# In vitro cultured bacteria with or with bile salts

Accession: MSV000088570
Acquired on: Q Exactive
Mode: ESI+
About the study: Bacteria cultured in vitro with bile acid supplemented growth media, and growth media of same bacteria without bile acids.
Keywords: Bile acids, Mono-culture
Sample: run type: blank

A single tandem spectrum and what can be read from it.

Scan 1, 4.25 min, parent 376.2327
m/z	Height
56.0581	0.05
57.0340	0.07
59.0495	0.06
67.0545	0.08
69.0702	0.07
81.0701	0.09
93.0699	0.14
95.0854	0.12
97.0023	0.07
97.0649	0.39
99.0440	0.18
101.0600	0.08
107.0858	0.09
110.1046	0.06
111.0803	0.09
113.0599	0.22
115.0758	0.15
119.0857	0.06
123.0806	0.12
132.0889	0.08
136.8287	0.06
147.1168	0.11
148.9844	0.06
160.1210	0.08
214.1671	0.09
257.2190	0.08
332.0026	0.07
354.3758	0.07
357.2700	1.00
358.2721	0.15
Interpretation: Likely formula C18H30O7 ([M+NH4]+, ion C18H34NO7+). This scan alone may not settle the call.
Peaks:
  m/z 147.1168 C11H15+
  m/z 123.0806 C8H11O+
  m/z 119.0857 C9H11+
  m/z 115.0758 C6H11O2+
  m/z 113.0599 C6H9O2+
  m/z 111.0803 C7H11O+
  m/z 107.0858 C8H11+
  m/z 101.0600 C5H9O2+
  m/z 99.0440 C5H7O2+
  m/z 97.0649 C6H9O+
  m/z 95.0854 C7H11+
  m/z 93.0699 C7H9+
  m/z 81.0701 C6H9+
  m/z 69.0702 C5H9+
  m/z 67.0545 C5H7+
  m/z 59.0495 C3H7O+
  m/z 57.0340 C3H5O+
